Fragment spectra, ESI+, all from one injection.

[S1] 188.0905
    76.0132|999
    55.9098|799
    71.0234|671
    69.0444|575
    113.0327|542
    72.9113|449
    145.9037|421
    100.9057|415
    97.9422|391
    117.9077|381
No annotation. Elutes at 182 s.

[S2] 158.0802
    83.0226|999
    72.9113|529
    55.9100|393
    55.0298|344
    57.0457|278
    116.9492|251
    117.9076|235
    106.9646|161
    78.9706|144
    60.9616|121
Ion formula probably C7H12NO3+. Some main peaks are unassigned, so the spectrum may be mixed. Elutes at 182 s.

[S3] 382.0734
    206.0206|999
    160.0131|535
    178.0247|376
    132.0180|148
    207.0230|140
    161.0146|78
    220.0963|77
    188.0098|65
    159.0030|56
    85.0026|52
Ion formula probably C16H16NO10+. This scan alone may not settle the call. Elutes at 186 s.
Peak formulas, by exact mass: m/z 178.0247 C9H6O4+• | m/z 206.0206 C10H6O5+• | m/z 220.0963 C12H14NO3+

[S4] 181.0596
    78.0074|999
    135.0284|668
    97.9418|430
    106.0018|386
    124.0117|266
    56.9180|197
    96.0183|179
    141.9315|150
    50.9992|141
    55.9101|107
Ion formula probably C8H9N2O3+. Some main peaks are unassigned, so the spectrum may be mixed. Elutes at 188 s.

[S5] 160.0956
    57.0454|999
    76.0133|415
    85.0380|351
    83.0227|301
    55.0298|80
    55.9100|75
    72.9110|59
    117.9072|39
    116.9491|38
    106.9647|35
Ion formula probably C7H14NO3+. Some main peaks are unassigned, so the spectrum may be mixed. Elutes at 190 s.

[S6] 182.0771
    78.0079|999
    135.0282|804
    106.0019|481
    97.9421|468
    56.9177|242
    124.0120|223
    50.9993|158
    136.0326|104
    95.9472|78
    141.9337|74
Ion C7H13NNaO3+, likely [M+Na]+ of C7H13NO3; structure open. Another ion of the same compound would help confirm this. Elutes at 191 s.

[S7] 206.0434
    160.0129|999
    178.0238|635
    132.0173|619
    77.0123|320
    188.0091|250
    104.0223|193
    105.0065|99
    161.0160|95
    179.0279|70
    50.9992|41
Composition C10H8NO4+; not identified further. This scan alone may not settle the call. Some main peaks are unassigned, so the spectrum may be mixed. Elutes at 193 s.

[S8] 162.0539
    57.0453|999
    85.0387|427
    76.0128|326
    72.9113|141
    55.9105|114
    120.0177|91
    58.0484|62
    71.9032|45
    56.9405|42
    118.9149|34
Unassigned. Elutes at 199 s.

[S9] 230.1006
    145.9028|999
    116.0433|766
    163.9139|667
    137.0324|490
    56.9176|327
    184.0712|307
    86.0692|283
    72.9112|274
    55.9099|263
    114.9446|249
Unassigned. Elutes at 201 s.

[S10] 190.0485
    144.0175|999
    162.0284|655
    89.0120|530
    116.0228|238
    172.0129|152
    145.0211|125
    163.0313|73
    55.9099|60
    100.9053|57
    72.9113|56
Ion formula probably C10H8NO3+. Some main peaks are unassigned, so the spectrum may be mixed. Elutes at 207 s.

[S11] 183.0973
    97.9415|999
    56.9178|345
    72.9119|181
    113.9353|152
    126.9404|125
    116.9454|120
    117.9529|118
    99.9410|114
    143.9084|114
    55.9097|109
Ion formula probably C6H11N6O+. Some main peaks are unassigned, so the spectrum may be mixed. Elutes at 210 s.

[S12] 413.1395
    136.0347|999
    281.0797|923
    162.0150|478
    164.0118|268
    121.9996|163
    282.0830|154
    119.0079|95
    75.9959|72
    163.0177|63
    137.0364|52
[M+H]+ of C15H20N6O8; best candidate, uncertain: N6-Threonylcarbamoyladenosine, CC(O)C(NC(=O)Nc1ncnc2c1ncn2C1OC(CO)C(O)C1O)C(=O)O. This scan alone may not settle the call. Elutes at 213 s.
Peak formulas, by exact mass: m/z 119.0079 C2H3N2O4+ | m/z 162.0150 C3H4N3O5+
Possible structures for C15H20N6O8 [M+H]+ (probability): N6-Threonylcarbamoyladenosine, CC(O)C(NC(=O)Nc1ncnc2c1ncn2C1OC(CO)C(O)C1O)C(=O)O: 63% | none of these: 37%

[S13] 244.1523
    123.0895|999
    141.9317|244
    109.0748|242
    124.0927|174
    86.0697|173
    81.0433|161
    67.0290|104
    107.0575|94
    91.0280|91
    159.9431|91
Not annotated. Elutes at 221 s.

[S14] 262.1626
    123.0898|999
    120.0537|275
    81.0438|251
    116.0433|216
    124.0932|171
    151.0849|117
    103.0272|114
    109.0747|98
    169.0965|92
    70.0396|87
Unassigned. Elutes at 222 s.

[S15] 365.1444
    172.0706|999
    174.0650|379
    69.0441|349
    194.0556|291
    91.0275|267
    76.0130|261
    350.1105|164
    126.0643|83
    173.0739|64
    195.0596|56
No annotation. Elutes at 234 s.

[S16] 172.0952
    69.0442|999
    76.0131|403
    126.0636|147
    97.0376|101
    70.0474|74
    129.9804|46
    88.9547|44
Composition C8H14NO3+; not identified further. This scan alone may not settle the call. Some main peaks are unassigned, so the spectrum may be mixed. Elutes at 235 s.

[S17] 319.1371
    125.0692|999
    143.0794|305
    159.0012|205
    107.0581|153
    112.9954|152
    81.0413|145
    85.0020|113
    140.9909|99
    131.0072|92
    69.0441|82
Not annotated. Elutes at 259 s.

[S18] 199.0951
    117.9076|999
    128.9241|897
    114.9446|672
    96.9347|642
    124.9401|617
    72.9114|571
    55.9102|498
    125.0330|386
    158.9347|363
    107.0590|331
Unassigned. Elutes at 261 s.

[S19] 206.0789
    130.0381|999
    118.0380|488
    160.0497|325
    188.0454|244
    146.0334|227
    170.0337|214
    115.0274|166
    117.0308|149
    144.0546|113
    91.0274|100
Ion formula probably C11H12NO3+. This scan alone may not settle the call. Some main peaks are unassigned, so the spectrum may be mixed. Elutes at 267 s.

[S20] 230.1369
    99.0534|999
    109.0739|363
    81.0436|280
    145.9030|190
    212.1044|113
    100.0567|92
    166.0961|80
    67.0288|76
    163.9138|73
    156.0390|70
Composition C11H20NO4+; not identified further. This scan alone may not settle the call. Elutes at 270 s.

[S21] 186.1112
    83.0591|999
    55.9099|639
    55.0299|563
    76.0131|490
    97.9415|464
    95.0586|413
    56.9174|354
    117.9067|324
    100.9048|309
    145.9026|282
Ion formula probably C9H16NO3+. Some main peaks are unassigned, so the spectrum may be mixed. Elutes at 281 s.

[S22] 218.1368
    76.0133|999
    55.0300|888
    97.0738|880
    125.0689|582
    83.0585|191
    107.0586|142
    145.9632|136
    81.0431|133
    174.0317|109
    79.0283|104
Composition C10H20NO4+; not identified further. This scan alone may not settle the call. Some main peaks are unassigned, so the spectrum may be mixed. Elutes at 284 s.

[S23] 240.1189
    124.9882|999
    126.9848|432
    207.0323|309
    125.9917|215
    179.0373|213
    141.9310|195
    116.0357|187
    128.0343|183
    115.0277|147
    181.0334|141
Composition C10H19NNaO4+; not identified further. Another ion of the same compound would help confirm this. Elutes at 285 s.

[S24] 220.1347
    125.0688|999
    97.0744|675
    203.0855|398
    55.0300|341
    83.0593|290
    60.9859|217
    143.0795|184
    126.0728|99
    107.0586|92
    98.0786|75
Composition C10H22NO2S+; not identified further. This scan alone may not settle the call. Some main peaks are unassigned, so the spectrum may be mixed. Elutes at 289 s.

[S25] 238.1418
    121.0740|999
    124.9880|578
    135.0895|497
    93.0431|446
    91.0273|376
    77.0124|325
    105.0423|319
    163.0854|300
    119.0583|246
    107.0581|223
Composition C13H20NO3+; not identified further. This scan alone may not settle the call. Elutes at 290 s.

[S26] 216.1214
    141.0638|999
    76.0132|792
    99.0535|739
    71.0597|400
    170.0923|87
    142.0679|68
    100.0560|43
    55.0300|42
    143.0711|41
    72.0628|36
Composition C10H18NO4+; not identified further. This scan alone may not settle the call. Some main peaks are unassigned, so the spectrum may be mixed. Elutes at 292 s.

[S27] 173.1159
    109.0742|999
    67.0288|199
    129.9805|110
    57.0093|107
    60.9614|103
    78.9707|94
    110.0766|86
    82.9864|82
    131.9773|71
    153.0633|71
No annotation. Elutes at 297 s.

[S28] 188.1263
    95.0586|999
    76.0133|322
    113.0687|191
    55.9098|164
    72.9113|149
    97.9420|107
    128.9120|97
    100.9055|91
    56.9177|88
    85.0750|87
Ion formula probably C9H18NO3+. This scan alone may not settle the call. Elutes at 301 s.

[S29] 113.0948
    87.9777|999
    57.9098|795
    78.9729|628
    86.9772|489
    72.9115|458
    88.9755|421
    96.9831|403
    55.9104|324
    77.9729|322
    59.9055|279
Ion formula probably C7H13O+. This scan alone may not settle the call. Some main peaks are unassigned, so the spectrum may be mixed. Elutes at 302 s.

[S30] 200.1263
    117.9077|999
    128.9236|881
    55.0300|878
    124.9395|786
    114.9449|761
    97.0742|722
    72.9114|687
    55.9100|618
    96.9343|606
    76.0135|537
Ion formula probably C10H18NO3+. Some main peaks are unassigned, so the spectrum may be mixed. Elutes at 318 s.

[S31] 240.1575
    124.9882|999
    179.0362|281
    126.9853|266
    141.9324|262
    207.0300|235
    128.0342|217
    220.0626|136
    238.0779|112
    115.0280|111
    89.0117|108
No confident match or formula. Elutes at 319 s.

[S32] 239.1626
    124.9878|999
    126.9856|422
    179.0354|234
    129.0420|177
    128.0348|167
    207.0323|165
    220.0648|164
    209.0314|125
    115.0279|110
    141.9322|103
No confident match or formula. Elutes at 323 s.

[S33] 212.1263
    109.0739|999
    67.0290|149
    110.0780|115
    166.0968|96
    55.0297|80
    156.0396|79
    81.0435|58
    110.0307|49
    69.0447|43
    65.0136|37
Not annotated. Elutes at 332 s.

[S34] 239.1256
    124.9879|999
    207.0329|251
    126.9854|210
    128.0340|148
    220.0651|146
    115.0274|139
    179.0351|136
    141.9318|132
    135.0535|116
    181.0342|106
Unassigned. Elutes at 337 s.

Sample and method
Source: Mus musculus
MS platform: impact II
Method: reversed-phase C18, positive mode, Impact II QTOF
Study: Analysis of dietary 13C6 isotope tracing through untargeted metabolomics - Reversephasepositive part
Accession: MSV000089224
